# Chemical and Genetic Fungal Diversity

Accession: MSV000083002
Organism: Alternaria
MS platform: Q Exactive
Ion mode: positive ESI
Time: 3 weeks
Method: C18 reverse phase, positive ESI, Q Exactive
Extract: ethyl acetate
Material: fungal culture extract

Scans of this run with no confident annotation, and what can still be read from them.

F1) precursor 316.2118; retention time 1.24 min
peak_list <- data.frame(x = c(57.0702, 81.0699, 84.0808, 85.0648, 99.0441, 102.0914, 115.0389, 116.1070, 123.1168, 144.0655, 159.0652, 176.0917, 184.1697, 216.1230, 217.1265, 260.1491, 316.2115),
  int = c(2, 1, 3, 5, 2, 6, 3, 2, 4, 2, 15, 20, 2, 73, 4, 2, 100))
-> [M+H]+ of C16H29NO5; best candidate, uncertain: COC(=O)CCC(=O)OCCN1C(C)(C)CC(O)CC1(C)C. (p = 0.66).
Peak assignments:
m/z 85.0648 C5H9O+
m/z 102.0914 C5H12NO+
m/z 115.0389 C5H7O3+
m/z 123.1168 C9H15+
m/z 159.0652 C7H11O4+
m/z 176.0917 C7H14NO4+
m/z 216.1230 C10H18NO4+
m/z 316.2115 C16H30NO5+ precursor
Chance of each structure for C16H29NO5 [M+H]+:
COC(=O)CCC(=O)OCCN1C(C)(C)CC(O)CC1(C)C (0.66)
C=C(CC(=O)OC)OOCCN1C(C)(C)CC(O)CC1(C)C (0.06)
COC(=O)CCC(=O)OCCN1C(C)(C)CCC(O)C1(C)C (0.03)
none of these (0.25)

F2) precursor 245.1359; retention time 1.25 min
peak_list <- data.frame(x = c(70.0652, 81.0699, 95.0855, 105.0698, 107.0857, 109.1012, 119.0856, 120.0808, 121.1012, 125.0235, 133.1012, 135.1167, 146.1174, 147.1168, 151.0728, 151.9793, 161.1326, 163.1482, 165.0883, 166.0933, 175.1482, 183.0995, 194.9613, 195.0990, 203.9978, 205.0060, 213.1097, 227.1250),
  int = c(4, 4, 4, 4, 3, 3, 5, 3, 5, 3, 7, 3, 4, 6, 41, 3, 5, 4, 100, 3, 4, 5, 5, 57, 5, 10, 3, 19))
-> Tentative composition C8H17N6O3+. A better scan would help confirm this. (p = 0.69).
Peak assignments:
m/z 165.0883 C6H9N6+ (loss of C2H8O3)
m/z 183.0995 C6H11N6O+ (loss of C2H6O2)
m/z 195.0990 C7H11N6O+ (loss of CH6O2)
m/z 227.1250 C8H15N6O2+ (loss of H2O)
Chance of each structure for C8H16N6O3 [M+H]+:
COCNc1nc(NCO)nc(NCOC)n1 (0.25)
COCN(COC)c1nc(N)nc(NCO)n1 (0.11)
none of these (0.64)

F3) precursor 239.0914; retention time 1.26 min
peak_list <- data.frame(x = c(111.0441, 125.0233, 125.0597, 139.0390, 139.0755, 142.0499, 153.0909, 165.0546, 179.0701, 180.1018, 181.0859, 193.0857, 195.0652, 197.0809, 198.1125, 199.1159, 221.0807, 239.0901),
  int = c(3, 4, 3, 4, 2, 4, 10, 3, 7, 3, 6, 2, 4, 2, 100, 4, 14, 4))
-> Likely formula C12H14O5 ([M+H]+, ion C12H15O5+). Much of the strong signal is not assigned to this ion.

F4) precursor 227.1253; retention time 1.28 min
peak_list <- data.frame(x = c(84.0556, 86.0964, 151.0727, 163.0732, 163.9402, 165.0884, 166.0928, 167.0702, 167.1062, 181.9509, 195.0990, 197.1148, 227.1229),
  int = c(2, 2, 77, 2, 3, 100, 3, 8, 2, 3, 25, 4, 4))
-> Losses from the precursor: CH4O to 195.0990. Formula candidates: C10H20NaO4+, score 0.17. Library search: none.

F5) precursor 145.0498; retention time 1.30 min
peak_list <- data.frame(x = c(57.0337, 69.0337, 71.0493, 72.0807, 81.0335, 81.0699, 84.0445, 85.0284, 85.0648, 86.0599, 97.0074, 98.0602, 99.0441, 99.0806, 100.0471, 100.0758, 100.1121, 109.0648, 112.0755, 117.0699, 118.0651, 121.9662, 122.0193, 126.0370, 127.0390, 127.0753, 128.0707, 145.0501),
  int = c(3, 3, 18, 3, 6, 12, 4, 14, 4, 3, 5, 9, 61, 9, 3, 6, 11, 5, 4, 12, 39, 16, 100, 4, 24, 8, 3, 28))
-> The ion is C6H9O4+.

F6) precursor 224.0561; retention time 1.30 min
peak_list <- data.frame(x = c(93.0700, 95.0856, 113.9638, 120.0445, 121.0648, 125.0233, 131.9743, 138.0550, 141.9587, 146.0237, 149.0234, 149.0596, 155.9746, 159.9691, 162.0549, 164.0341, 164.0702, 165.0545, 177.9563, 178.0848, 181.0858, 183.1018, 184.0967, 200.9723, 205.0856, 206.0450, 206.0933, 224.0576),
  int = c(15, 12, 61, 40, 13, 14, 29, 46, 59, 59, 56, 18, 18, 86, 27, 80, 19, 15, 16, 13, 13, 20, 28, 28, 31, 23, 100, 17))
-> The ion is C10H10NO5+.

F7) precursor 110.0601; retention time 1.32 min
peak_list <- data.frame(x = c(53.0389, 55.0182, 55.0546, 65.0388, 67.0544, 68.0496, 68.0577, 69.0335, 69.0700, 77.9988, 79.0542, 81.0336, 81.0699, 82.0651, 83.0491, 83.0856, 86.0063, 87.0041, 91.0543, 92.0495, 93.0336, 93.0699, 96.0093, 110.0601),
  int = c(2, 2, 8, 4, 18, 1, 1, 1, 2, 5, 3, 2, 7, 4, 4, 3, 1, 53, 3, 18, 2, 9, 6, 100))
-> Likely formula C6H7NO ([M+H]+, ion C6H8NO+).

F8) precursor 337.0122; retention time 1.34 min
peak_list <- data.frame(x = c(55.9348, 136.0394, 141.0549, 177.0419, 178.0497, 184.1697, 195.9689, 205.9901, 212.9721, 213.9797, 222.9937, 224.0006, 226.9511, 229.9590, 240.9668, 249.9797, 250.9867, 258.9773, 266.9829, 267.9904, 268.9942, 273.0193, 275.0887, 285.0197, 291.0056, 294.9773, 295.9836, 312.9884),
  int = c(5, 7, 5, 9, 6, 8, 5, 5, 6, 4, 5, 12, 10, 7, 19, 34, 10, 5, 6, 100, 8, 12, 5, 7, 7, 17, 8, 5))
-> Probably not a sample metabolite as such: iron adduct ion, FeC12H13N2O6+. (p = 0.78)

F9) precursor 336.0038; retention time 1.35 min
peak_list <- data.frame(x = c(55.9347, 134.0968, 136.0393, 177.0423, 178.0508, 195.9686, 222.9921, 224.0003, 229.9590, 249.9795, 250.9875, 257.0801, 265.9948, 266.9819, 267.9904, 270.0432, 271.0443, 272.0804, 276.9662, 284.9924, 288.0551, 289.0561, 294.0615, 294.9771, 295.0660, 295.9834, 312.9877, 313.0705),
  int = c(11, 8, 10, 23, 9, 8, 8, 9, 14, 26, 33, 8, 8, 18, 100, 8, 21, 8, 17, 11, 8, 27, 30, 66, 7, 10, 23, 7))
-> Likely metal adduct ion. (p = 0.50)

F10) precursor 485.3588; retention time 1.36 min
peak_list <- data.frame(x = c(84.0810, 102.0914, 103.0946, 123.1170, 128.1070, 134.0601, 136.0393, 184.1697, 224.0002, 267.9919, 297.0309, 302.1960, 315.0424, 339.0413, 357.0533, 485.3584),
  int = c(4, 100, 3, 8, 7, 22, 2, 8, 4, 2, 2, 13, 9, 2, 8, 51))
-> [M+H]+ of C26H48N2O6; best candidate, uncertain: CC1(C)CC(OC(=O)CCC(=O)OC2CC(C)(C)N(CCO)C(C)(C)C2)CC(C)(C)N1CCO. (p = 0.70).
Peak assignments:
m/z 84.0810 C5H10N+
m/z 102.0914 C5H12NO+
m/z 123.1170 C9H15+
m/z 128.1070 C7H14NO+
m/z 134.0601 C8H8NO+
m/z 184.1697 C11H22NO+
m/z 302.1960 C15H28NO5+
m/z 485.3584 C26H49N2O6+ precursor
Chance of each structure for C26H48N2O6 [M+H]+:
CC1(C)CC(OC(=O)CCC(=O)OC2CC(C)(C)N(CCO)C(C)(C)C2)CC(C)(C)N1CCO (0.70)
CCON1C(C)(C)CC(OC(=O)CCC(=O)OC2CC(C)(C)N(OCC)C(C)(C)C2)CC1(C)C (0.04)
none of these (0.26)

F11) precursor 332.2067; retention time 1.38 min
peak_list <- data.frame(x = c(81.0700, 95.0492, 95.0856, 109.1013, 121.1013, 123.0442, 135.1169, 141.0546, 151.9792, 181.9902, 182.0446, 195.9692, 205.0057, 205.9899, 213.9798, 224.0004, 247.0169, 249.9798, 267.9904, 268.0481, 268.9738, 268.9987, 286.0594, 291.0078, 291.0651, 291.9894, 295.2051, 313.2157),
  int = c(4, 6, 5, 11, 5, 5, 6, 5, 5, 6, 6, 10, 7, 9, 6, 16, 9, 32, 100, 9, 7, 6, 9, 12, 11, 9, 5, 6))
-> Tentative composition C16H30NO6+. A better scan would help confirm this. Much of the strong signal is not assigned to this ion.

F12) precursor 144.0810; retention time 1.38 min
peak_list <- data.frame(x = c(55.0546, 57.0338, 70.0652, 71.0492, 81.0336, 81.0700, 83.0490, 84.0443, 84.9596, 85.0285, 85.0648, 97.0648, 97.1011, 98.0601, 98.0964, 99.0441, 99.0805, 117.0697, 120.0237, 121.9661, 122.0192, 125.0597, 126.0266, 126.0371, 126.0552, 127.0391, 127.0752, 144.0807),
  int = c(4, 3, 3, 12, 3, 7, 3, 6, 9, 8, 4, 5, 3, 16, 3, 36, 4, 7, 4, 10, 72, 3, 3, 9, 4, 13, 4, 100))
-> Tentative composition C10H10N+. A better scan would help confirm this.

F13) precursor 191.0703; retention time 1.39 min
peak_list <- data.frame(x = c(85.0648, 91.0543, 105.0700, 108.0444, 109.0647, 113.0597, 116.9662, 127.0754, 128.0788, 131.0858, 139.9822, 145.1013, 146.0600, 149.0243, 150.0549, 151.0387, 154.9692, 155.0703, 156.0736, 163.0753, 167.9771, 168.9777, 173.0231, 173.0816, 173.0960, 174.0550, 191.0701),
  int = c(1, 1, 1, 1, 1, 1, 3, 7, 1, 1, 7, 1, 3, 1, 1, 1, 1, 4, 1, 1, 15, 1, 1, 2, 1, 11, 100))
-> Tentative composition C11H11O3+. A better scan would help confirm this.

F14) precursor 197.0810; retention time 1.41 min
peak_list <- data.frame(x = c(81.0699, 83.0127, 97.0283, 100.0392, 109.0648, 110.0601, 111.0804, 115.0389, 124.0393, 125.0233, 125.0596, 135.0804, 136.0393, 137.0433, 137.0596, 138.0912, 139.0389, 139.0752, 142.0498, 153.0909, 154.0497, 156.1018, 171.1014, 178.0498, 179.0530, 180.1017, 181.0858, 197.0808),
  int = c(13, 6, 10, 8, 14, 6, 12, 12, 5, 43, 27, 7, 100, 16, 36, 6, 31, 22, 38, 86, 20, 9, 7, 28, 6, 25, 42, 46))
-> The ion is C10H13O4+. (p = 0.99).
Peak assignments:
m/z 81.0699 C6H9+
m/z 83.0127 C4H3O2+
m/z 97.0283 C5H5O2+
m/z 109.0648 C7H9O+ (loss of C3H4O3)
m/z 111.0804 C7H11O+ (loss of C3H2O3)
m/z 115.0389 C5H7O3+ (loss of C5H6O)
m/z 125.0233 C6H5O3+ (loss of C4H8O)
m/z 125.0596 C7H9O2+ (loss of C3H4O2)
m/z 135.0804 C9H11O+ (loss of CH2O3)
m/z 137.0596 C8H9O2+ (loss of C2H4O2)
m/z 139.0389 C7H7O3+ (loss of C3H6O)
m/z 139.0752 C8H11O2+ (loss of C2H2O2)
m/z 153.0909 C9H13O2+ (loss of CO2)
m/z 197.0808 C10H13O4+ precursor

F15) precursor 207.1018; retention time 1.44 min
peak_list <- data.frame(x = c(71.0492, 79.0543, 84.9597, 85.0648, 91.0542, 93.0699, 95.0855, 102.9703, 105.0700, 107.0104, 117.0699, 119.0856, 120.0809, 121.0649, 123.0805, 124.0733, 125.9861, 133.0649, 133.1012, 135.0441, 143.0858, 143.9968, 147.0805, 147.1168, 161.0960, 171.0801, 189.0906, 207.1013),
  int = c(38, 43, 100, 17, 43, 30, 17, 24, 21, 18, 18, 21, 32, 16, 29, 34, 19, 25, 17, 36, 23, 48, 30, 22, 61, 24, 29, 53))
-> Losses from the precursor: H2O to 189.0906, 2 H2O to 171.0801, CH2O2 to 161.0960, C2H4O2 to 147.0805. By mass alone: 143.0858 C11H11+, 123.0805 C8H11O+, 121.0649 C8H9O+, 119.0856 C9H11+, 117.0699 C9H9+, 105.0700 C8H9+, 95.0855 C7H11+, 93.0699 C7H9+, 91.0542 C7H7+, 85.0648 C5H9O+, 79.0543 C6H7+, 71.0492 C4H7O+. Commonly read as 91.0542 (benzyl or tropylium), though other structures fit. Formula: undetermined. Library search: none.

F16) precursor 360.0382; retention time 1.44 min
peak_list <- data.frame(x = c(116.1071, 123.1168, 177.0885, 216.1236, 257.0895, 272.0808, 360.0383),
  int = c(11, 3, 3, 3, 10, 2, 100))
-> By mass alone: 123.1168 C9H15+, 116.1071 C6H14NO+. Formula: undetermined. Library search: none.

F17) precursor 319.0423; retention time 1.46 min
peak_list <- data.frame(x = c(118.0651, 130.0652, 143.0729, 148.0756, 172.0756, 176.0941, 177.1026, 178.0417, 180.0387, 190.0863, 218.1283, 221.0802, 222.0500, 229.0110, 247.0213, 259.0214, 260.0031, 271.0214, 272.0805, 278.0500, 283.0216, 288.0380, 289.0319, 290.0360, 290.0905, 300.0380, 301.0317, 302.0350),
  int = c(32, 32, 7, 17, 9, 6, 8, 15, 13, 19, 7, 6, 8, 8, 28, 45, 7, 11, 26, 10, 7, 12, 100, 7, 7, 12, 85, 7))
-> Likely metal adduct ion. (p = 0.62)

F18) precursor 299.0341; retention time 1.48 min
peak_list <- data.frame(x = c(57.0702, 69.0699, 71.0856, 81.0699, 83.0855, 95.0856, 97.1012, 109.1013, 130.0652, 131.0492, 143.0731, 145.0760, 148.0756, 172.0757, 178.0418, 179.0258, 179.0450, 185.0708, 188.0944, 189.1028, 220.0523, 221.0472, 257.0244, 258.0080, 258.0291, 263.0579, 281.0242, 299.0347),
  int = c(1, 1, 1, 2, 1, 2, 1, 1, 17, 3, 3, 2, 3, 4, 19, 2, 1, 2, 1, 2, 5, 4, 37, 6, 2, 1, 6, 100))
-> Likely formula C13H12Cl2N2O2 ([M+H]+, ion C13H13Cl2N2O2+). (p = 0.85).
Peak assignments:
m/z 81.0699 C6H9+
m/z 95.0856 C7H11+
m/z 130.0652 C9H8N+
m/z 131.0492 C9H7O+
m/z 145.0760 C9H9N2+
m/z 148.0756 C9H10NO+
m/z 172.0757 C11H10NO+
m/z 178.0418 C10H9ClN+
m/z 179.0258 C10H8ClO+
m/z 185.0708 C11H9N2O+
m/z 189.1028 C11H13N2O+
m/z 220.0523 C12H11ClNO+ (loss of CH2ClNO)
m/z 221.0472 C11H10ClN2O+ (loss of C2H3ClO)
m/z 257.0244 C11H11Cl2N2O+ (loss of C2H2O)
m/z 258.0080 C11H10Cl2NO2+ (loss of C2H3N)
m/z 281.0242 C13H11Cl2N2O+ (loss of H2O)
m/z 299.0347 C13H13Cl2N2O2+ precursor

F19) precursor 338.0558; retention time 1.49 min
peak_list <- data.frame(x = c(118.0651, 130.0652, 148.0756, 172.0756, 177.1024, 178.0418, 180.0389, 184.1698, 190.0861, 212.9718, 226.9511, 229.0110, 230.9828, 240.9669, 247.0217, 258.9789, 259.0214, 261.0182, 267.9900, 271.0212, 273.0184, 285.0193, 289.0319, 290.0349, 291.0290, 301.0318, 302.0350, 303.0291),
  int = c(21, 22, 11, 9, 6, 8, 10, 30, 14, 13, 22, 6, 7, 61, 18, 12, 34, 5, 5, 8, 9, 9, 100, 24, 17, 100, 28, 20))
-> Likely inorganic or metal-containing ion. A better scan would help confirm this. (p = 0.78)
